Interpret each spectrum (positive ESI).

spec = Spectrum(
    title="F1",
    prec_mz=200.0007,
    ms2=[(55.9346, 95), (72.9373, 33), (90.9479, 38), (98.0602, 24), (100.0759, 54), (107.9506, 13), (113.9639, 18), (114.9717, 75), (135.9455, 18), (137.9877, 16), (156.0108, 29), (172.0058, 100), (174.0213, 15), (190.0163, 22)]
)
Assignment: Reads as inorganic or metal-containing ion. Confidence 0.80. CE 40.

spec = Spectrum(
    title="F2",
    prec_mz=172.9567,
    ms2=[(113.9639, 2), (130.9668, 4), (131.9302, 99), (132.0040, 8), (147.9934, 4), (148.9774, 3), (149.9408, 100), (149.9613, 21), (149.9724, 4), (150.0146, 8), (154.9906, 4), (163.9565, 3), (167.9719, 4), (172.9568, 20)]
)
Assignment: Reads as inorganic or metal-containing ion. Confidence 0.80. CE 10.

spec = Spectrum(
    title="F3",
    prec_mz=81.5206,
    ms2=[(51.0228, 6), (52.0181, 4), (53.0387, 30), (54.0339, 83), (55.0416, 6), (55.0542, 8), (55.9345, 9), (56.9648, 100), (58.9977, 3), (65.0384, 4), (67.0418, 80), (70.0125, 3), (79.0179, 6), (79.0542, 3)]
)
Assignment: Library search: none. Formula: undetermined. CE 50.

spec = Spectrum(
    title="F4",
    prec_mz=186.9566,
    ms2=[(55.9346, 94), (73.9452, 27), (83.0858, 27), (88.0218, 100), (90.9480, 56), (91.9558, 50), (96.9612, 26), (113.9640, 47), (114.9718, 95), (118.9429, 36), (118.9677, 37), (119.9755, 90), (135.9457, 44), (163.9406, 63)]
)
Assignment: Reads as inorganic or metal-containing ion. Confidence 0.80. CE 25.

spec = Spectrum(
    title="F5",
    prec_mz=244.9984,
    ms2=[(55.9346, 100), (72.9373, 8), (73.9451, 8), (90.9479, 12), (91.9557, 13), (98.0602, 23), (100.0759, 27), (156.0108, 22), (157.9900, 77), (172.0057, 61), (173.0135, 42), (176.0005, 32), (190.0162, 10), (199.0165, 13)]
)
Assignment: Reads as iron adduct ion (FeC7H11NO5+). Confidence 0.86. CE 60.

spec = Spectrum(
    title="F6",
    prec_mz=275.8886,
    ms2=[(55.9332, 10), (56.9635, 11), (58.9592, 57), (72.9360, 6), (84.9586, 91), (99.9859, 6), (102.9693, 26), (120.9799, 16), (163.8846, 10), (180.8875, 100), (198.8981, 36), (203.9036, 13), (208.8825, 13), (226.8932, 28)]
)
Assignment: Reads as inorganic or metal-containing ion. Confidence 0.80. CE 50.

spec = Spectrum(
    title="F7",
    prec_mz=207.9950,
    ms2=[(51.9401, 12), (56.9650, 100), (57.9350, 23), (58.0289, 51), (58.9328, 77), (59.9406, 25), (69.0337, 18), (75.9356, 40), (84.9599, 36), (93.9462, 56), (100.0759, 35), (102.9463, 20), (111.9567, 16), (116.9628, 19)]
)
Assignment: Reads as inorganic or metal-containing ion. Confidence 0.65. CE 80.

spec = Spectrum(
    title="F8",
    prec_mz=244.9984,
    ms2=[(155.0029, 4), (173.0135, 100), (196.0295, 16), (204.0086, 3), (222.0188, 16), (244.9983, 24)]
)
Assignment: Reads as iron adduct ion (FeC7H11NO5+). Confidence 0.64. CE 15.

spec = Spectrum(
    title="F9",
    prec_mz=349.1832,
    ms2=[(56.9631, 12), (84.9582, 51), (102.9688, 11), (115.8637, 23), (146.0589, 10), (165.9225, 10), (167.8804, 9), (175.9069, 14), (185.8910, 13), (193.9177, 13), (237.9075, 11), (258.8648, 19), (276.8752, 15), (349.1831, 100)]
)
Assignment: Tentative composition C14H30NaO8+. Another ion of the same compound would help confirm this. Some main peaks are unassigned, so the spectrum may be mixed. CE 50.

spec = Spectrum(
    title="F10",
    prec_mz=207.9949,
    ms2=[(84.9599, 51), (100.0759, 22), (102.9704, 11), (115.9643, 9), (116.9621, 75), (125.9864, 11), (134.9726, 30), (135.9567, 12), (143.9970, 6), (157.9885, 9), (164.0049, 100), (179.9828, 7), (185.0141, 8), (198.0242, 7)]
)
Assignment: Reads as inorganic or metal-containing ion. Confidence 0.80. CE 25.

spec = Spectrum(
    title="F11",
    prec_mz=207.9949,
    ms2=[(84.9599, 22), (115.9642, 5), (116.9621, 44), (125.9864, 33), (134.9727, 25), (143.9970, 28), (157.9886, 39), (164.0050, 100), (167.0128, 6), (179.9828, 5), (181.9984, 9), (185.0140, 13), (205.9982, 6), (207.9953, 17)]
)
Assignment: Reads as calcium adduct ion (CaC4H10NO4S+). Confidence 0.59. CE 15.

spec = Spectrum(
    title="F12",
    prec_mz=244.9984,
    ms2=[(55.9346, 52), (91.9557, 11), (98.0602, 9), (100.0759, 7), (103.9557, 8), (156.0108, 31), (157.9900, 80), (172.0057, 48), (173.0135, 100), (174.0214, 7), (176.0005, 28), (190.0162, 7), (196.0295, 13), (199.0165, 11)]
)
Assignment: Reads as iron adduct ion (FeC7H11NO5+). Confidence 0.86. CE 50.

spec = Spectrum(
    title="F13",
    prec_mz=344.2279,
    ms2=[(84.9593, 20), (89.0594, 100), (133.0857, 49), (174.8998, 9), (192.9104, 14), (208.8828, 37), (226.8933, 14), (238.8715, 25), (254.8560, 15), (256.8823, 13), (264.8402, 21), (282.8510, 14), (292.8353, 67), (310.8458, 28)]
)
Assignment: [M+NH4]+ of C14H30O8; best candidate, uncertain: heptaethylene glycol, OCCOCCOCCOCCOCCOCCOCCO. Some main peaks are unassigned, so the spectrum may be mixed. CE 30.

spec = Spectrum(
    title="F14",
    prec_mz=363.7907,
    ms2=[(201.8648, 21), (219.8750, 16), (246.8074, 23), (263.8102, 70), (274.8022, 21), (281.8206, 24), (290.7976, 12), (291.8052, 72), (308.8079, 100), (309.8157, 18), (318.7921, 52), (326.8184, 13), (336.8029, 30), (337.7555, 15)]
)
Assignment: Reads as inorganic or metal-containing ion. A better scan would help confirm this. Confidence 0.74. CE 40.

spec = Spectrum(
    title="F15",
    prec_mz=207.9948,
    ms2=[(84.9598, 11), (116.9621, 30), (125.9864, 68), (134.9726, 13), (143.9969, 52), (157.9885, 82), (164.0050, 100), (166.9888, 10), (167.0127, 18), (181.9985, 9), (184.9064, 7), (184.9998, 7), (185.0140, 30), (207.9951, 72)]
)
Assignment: Reads as calcium adduct ion (CaC4H10NO4S+). Confidence 0.59. CE 10.

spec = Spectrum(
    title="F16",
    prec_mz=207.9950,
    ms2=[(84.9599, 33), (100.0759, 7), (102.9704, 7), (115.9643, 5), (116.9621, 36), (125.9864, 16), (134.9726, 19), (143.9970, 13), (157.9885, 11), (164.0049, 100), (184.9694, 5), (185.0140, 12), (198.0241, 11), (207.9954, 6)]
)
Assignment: Reads as inorganic or metal-containing ion. Confidence 0.80. CE 20.

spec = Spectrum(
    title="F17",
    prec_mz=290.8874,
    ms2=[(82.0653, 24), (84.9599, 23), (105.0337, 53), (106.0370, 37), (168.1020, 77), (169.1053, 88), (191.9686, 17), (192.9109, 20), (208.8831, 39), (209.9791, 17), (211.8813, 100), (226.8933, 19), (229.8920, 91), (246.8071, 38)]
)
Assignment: Reads as inorganic or metal-containing ion. Confidence 0.65. CE 40.

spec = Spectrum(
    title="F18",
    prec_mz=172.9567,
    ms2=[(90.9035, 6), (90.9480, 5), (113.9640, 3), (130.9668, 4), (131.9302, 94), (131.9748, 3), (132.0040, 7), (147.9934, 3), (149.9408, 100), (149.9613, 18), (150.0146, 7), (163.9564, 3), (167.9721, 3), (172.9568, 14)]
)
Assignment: Reads as inorganic or metal-containing ion. Confidence 0.80. CE 15.

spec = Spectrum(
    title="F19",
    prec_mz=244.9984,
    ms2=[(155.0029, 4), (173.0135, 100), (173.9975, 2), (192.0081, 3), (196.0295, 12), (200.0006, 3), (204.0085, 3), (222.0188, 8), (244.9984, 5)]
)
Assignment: Reads as iron adduct ion (FeC7H11NO5+). Confidence 0.64. CE 20.

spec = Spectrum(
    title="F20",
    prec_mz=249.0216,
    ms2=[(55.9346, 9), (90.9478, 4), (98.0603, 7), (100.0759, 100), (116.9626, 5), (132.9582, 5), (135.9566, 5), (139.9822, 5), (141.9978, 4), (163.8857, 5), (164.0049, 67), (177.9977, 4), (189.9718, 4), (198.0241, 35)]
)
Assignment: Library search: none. Formula: undetermined. CE 50.

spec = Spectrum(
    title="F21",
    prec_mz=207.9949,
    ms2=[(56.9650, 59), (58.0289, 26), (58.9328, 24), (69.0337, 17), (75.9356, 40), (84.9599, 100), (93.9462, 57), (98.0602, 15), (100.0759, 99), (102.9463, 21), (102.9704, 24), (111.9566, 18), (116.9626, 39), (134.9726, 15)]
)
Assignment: Reads as inorganic or metal-containing ion. Confidence 0.80. CE 60.

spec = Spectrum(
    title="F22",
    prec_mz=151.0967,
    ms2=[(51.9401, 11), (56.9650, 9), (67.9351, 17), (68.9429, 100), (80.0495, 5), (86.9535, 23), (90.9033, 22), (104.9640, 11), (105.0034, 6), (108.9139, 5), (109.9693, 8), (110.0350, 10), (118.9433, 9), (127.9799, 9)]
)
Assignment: Ion C6H15O4+, likely [M+H]+ of C6H14O4; structure open. Some main peaks are unassigned, so the spectrum may be mixed. CE 50.

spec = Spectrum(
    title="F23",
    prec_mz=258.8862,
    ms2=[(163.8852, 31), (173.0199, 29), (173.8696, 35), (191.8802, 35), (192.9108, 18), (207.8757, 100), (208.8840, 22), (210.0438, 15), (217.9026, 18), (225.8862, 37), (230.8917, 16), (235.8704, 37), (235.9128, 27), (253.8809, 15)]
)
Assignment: Reads as inorganic or metal-containing ion. Confidence 0.65. CE 25.

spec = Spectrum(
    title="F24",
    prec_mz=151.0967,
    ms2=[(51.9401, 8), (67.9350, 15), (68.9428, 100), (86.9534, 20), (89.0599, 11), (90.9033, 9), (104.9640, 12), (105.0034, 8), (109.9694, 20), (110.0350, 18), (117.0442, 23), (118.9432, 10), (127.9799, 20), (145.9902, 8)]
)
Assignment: Ion C6H15O4+, likely [M+H]+ of C6H14O4; structure open. Some main peaks are unassigned, so the spectrum may be mixed. CE 40.

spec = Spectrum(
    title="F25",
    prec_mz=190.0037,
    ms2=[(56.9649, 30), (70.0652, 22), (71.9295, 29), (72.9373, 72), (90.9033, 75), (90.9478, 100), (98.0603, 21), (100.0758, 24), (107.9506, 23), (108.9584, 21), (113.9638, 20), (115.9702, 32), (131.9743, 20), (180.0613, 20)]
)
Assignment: Reads as inorganic or metal-containing ion. Confidence 0.80. CE 60.

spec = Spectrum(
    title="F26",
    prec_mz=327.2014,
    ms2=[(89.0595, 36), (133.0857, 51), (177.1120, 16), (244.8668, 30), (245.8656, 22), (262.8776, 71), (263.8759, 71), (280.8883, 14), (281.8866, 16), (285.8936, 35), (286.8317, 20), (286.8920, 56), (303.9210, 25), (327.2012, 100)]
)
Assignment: Tentative composition C14H31O8+. Some main peaks are unassigned, so the spectrum may be mixed. CE 10.

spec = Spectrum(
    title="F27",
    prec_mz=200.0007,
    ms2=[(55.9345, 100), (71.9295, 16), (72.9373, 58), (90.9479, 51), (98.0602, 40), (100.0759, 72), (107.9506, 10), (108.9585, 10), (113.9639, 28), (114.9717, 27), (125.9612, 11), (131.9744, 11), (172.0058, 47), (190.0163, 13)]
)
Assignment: Reads as iron adduct ion (FeC6H10NO3+). Confidence 0.91. CE 50.

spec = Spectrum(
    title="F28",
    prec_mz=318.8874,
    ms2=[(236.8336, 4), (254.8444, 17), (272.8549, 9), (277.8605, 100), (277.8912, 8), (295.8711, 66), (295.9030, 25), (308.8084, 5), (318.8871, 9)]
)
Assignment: Reads as inorganic or metal-containing ion. Confidence 0.65. CE 10.

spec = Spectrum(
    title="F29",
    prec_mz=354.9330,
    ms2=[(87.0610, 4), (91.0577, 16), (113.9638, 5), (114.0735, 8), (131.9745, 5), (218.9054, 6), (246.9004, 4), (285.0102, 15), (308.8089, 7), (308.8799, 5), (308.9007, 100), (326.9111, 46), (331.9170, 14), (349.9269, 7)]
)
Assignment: Reads as inorganic or metal-containing ion. Confidence 0.80. CE 30.

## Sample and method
Organism listed for the study: Homo sapiens
Title: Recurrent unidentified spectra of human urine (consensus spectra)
